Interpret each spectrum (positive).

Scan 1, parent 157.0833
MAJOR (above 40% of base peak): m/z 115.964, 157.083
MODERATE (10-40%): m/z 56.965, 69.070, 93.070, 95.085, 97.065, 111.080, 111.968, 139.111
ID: Ion formula probably C6H14NaO3+. A better scan would help confirm this. It comes off at 4.0 min.

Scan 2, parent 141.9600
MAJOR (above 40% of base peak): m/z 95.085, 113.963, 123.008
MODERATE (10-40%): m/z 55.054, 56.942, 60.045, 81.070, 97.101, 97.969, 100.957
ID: No confident formula. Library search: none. It comes off at 4.0 min.

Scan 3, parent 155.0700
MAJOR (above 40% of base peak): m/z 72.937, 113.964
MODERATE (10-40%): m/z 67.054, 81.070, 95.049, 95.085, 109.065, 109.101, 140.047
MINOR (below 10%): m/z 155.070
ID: C8H11O3+; most likely C8H10O3 as [M+H]+. No structure assigned. Much of the strong signal is not assigned to this ion. It comes off at 4.0 min.

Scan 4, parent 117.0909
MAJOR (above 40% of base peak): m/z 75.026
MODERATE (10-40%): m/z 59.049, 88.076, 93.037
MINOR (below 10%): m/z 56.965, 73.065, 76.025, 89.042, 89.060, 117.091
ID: The ion is C6H13O2+. A better scan would help confirm this. Much of the strong signal is not assigned to this ion. It comes off at 4.0 min.

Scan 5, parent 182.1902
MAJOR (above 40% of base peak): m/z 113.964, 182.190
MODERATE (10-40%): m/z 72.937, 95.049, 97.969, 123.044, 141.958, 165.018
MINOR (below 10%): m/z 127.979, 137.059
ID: Ion formula probably C12H24N+. The call may need more than this one scan. Much of the strong signal is not assigned to this ion. It comes off at 4.0 min.

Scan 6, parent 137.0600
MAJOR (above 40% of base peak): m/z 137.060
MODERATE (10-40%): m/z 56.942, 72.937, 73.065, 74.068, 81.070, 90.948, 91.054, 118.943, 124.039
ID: Ion formula probably C8H9O2+. It comes off at 4.0 min.

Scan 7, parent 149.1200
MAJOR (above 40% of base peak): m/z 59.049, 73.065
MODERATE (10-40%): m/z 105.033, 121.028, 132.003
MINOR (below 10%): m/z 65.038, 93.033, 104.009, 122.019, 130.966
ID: No confident formula. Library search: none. It comes off at 4.0 min.

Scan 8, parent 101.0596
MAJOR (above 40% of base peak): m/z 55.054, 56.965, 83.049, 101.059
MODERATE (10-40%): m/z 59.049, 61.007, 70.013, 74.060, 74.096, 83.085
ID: The ion is C5H9O2+. Possibly formed in the source. It comes off at 4.1 min.

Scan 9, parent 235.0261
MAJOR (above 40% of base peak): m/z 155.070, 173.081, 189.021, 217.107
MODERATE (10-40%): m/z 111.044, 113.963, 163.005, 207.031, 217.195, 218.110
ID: Mass differences fit CO to 207.031, CH2O2 to 189.021, SO3 to 155.070. Low-mass fragments fit 155.070 C8H11O3+, 111.044 C6H7O2+. No confident formula. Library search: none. It comes off at 4.1 min.

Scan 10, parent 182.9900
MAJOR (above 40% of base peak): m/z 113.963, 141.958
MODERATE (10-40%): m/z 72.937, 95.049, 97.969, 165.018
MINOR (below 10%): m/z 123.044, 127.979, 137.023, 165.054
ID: Likely inorganic or metal-containing ion. It comes off at 4.1 min.

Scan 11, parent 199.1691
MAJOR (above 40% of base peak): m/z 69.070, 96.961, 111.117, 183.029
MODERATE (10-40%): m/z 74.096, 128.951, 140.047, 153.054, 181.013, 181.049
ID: C12H23O2+; most likely C12H22O2 as [M+H]+. No structure assigned. Much of the strong signal is not assigned to this ion. It comes off at 4.1 min.

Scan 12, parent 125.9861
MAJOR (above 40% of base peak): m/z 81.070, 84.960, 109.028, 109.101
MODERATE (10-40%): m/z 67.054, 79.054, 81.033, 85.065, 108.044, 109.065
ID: No confident formula. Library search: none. It comes off at 4.1 min.

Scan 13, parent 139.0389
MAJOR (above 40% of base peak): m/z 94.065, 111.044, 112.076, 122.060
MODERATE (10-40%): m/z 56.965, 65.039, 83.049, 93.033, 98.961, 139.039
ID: The ion is C7H7O3+. Much of the strong signal is not assigned to this ion. It comes off at 4.1 min.

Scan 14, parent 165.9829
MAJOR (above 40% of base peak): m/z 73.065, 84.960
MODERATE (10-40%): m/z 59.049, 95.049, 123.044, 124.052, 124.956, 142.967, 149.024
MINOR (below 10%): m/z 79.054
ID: Likely inorganic or metal-containing ion. A better scan would help confirm this. It comes off at 4.1 min.

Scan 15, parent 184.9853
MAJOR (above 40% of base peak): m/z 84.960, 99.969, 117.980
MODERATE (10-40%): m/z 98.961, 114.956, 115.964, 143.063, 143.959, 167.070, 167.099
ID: Likely inorganic or metal-containing ion. It comes off at 4.1 min.

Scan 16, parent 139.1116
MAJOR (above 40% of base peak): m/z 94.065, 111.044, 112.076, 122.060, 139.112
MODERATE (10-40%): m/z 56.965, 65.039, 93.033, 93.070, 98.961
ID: C9H15O+; most likely C9H14O as [M+H]+. No structure assigned. Much of the strong signal is not assigned to this ion. It comes off at 4.1 min.

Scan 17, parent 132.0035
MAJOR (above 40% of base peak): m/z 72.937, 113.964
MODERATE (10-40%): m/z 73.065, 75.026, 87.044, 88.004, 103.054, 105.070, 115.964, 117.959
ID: No confident formula. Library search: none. It comes off at 4.1 min.

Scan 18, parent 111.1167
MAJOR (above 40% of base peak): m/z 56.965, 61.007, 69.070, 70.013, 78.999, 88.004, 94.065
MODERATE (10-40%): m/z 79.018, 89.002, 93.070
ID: Ion formula probably C8H15+. Possibly formed in the source. Much of the strong signal is not assigned to this ion. It comes off at 4.1 min.

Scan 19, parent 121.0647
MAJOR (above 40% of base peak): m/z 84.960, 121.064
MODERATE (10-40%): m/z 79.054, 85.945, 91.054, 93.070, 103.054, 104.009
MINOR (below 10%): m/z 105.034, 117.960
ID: The ion is C8H9O+. A better scan would help confirm this. It comes off at 4.2 min.

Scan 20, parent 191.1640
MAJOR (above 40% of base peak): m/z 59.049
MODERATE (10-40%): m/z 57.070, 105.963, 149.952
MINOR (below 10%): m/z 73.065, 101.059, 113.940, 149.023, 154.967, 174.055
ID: C10H23O3+; most likely C10H22O3 as [M+H]+. No structure assigned. It comes off at 4.2 min.
Fragment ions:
57.070: C4H9+
59.049: C3H7O+
73.065: C4H9O+
101.059: C5H9O2+ loss of C5H14O
Chance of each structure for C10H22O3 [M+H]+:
1-(1-butoxypropan-2-yloxy)propan-2-ol, CCCCOCC(C)OCC(C)O 18%
2-(2-butoxypropoxy)propan-1-ol, CCCCOC(C)COC(C)CO 5%
not listed 77%

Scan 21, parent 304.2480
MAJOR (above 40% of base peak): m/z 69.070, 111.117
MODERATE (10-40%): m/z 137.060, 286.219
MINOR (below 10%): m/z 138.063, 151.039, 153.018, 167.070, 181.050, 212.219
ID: [M+NH4]+ of C16H30O4; probably 2,2,4-Trimethyl-1,3-pentadienol diisobutyrate, CC(C)C(=O)OCC(C)(C)C(OC(=O)C(C)C)C(C)C or a near isomer. It comes off at 4.2 min.
Fragment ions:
69.070: C5H9+
111.117: C8H15+
137.060: C8H9O2+
Chance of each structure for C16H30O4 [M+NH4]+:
2,2,4-Trimethyl-1,3-pentadienol diisobutyrate, CC(C)C(=O)OCC(C)(C)C(OC(=O)C(C)C)C(C)C 43%
not listed 57%

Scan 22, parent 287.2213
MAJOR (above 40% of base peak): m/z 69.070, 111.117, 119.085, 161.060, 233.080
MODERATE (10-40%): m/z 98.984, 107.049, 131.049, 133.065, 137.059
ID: Likely 2,2,4-Trimethyl-1,3-pentadienol diisobutyrate, CC(C)C(=O)OCC(C)(C)C(OC(=O)C(C)C)C(C)C (C16H30O4, [M+H]+). A better scan would help confirm this. It comes off at 4.2 min.
Fragment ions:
69.070: C5H9+
107.049: C7H7O+
111.117: C8H15+
119.085: C9H11+
133.065: C9H9O+
137.059: C8H9O2+
Chance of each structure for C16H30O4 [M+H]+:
2,2,4-Trimethyl-1,3-pentadienol diisobutyrate, CC(C)C(=O)OCC(C)(C)C(OC(=O)C(C)C)C(C)C 88%
not listed 12%

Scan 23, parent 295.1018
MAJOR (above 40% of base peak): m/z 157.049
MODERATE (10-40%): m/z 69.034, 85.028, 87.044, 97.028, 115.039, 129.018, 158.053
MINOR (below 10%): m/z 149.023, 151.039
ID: Ion formula probably C11H19O9+. It comes off at 4.2 min.
Fragment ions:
69.034: C4H5O+
85.028: C4H5O2+
87.044: C4H7O2+
97.028: C5H5O2+
115.039: C5H7O3+
129.018: C5H5O4+
149.023: C8H5O3+
151.039: C8H7O3+
157.049: C7H9O4+

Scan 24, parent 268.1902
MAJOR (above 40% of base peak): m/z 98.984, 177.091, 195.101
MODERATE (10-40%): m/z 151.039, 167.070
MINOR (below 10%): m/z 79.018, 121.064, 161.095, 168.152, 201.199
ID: The ion is C15H26NO3+. Much of the strong signal is not assigned to this ion. It comes off at 4.2 min.

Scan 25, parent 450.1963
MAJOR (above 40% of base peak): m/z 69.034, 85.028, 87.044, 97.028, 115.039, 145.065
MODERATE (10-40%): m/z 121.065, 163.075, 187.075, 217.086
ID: [M+NH4]+ of C19H28O11; probably osmanthuside H, OCC1(O)COC(OCC2OC(OCCc3ccc(O)cc3)C(O)C(O)C2O)C1O or a near isomer. It comes off at 4.3 min.
Fragment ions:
69.034: C4H5O+
85.028: C4H5O2+
87.044: C4H7O2+
97.028: C5H5O2+
115.039: C5H7O3+
121.065: C8H9O+
145.065: C10H9O+
163.075: C10H11O2+
187.075: C12H11O2+
217.086: C13H13O3+

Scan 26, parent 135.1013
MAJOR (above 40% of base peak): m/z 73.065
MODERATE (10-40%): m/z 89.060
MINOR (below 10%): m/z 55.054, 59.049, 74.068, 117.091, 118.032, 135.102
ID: Likely 2-(2-Ethoxyethoxy)ethanol, CCOCCOCCO (C6H14O3, [M+H]+). It comes off at 4.3 min.
Fragment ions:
73.065: C4H9O+ loss of C2H6O2
89.060: C4H9O2+ loss of C2H6O
135.102: precursor
Chance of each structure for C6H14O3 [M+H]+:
2-(2-Ethoxyethoxy)ethanol, CCOCCOCCO 80%
not listed 20%

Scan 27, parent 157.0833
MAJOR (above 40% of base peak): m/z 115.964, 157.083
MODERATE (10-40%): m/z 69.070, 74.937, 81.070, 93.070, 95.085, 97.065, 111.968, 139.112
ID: The ion is C6H14NaO3+. This ion alone may not settle the call. Much of the strong signal is not assigned to this ion. It comes off at 4.3 min.

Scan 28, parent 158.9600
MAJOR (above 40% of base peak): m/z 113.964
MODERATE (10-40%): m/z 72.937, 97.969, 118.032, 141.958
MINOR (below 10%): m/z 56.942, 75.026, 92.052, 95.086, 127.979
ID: Likely inorganic or metal-containing ion. It comes off at 4.4 min.

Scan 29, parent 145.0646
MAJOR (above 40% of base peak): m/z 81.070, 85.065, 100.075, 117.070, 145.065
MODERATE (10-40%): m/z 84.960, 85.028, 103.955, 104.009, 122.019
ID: C10H9O+; most likely C10H8O as [M+H]+. No structure assigned. It comes off at 4.4 min.

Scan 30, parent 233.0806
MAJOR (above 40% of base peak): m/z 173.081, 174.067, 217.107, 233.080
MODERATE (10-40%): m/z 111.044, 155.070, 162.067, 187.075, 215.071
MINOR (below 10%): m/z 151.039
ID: Ion formula probably C13H13O4+. It comes off at 4.4 min.

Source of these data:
Listed for the study as a whole: Bacteria, Fungi
Acquired on: Q Exactive Plus
Method: reverse phase LC-MS/MS, Q Exactive Plus
Material: wood shavings extract
Extract: 50% methanol soak
Dataset: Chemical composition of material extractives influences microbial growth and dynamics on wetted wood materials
Keywords: metabolomics, built environment, wood
Repository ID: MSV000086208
